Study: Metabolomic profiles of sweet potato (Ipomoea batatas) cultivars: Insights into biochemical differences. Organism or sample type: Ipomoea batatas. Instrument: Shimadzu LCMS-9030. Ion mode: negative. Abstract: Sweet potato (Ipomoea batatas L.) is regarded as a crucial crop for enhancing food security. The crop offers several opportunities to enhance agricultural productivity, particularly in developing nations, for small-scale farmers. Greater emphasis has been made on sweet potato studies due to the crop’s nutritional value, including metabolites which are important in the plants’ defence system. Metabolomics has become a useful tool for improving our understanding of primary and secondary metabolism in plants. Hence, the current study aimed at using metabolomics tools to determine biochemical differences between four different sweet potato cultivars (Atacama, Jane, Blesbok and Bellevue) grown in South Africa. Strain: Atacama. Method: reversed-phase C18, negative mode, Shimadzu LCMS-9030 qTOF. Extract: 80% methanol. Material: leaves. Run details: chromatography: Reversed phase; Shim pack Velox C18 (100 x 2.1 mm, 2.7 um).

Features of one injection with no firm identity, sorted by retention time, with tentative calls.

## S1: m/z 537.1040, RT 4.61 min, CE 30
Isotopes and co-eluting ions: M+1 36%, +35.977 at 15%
161.0241 = 13% [C9H5O3-]
179.0333 = 15% [C7H8NaO4-]
201.0150 = 19%
375.0713 = 100% [C18H15O9-]
398.0609 = 4%
ID: Tentatively 3,4-di-O-caffeoylquinic acid, O=C(C=Cc1ccc(O)c(O)c1)OC1CC(O)(C(=O)O)CC(O)C1OC(=O)C=Cc1ccc(O)c(O)c1 (C25H24O12, [M+Na-2H]-). Another ion of the same compound would help confirm this.

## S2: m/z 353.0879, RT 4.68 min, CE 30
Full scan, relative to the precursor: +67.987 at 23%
111.0454 = 11% [C6H7O2-]
135.0445 = 12% [C8H7O2-]
173.0421 = 8%
191.0559 = 100% [C7H11O6- quinate]
ID: Likely Chlorogenic Acid, O=C(C=Cc1ccc(O)c(O)c1)OC1CC(O)(C(=O)O)CC(O)C1O (C16H18O9, [M-H]-). Class: Organooxygen compounds.
Ranked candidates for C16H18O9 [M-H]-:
- Chlorogenic Acid, O=C(C=Cc1ccc(O)c(O)c1)OC1CC(O)(C(=O)O)CC(O)C1O 0.88
- none of these 0.12

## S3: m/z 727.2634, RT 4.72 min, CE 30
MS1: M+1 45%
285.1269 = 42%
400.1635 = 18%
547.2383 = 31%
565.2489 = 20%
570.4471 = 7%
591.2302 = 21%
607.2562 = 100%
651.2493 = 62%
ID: Candidate ion formulas, none certain: C38H39N4O11- (94% of fragment height).

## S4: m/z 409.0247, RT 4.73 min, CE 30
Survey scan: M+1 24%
145.4055 = 5%
299.0196 = 40%
314.0436 = 100% [C16H10O7-•]
329.0629 = 10%
ID: C17H13O10S-; most likely C17H14O10S as [M-H]-. No structure assigned. Class: Flavonoids.

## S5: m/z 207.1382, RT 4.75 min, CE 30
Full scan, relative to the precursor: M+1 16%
152.0833 = 60% [C9H12O2-•]
191.1057 = 49%
207.1380 = 100% [C13H19O2- (precursor)]
ID: Ion formula C13H19O2-; adduct and structure open. A better scan would help confirm this.
Ranked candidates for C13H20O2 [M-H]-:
- 3-hexyl-5-methoxyphenol, CCCCCCc1cc(O)cc(OC)c1 0.07
- CCC(C)C1=C(C)C(=O)C(C)(CC)C1=O (in silico) 0.06
- Cc1c(C(C)C)cc(O)c(C(C)C)c1O (in silico) 0.03
- none of these 0.84

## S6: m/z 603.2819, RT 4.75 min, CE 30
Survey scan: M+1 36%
135.0458 = 13% [C8H7O2-]
161.0240 = 100% [C9H5O3-]
179.0354 = 37% [C9H7O4-]
603.2827 = 92% [C32H43O11- (precursor)]
ID: Best ion formula, uncertain: C32H43O11-.

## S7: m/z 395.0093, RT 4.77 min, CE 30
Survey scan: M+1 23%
165.0190 = 100% [C8H5O4-]
315.0495 = 68% [C16H11O7- (SO3 lost)]
ID: C16H11O10S-; most likely C16H12O10S as [M-H]-. No structure assigned. Class: Flavonoids.
Ranked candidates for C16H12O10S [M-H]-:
- COc1cc(O)c2c(=O)c(O)c(-c3ccc(O)c(OS(=O)(=O)O)c3)oc2c1 (in silico) 0.11
- Rhamnetin 3-O-sulfate, COc1cc(O)c2c(=O)c(OS(=O)(=O)O)c(-c3ccc(O)c(O)c3)oc2c1 0.07
- COc1cc(O)c2c(=O)c(O)c(-c3ccc(OS(=O)(=O)O)c(O)c3)oc2c1 (in silico) 0.05
- none of these 0.77

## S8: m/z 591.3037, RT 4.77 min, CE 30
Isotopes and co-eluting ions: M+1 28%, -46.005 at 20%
161.0242 = 100% [C9H5O3-]
291.1957 = 35% [C18H27O3-]
309.2083 = 80%
ID: Best ion formula, uncertain: C28H47O13-.
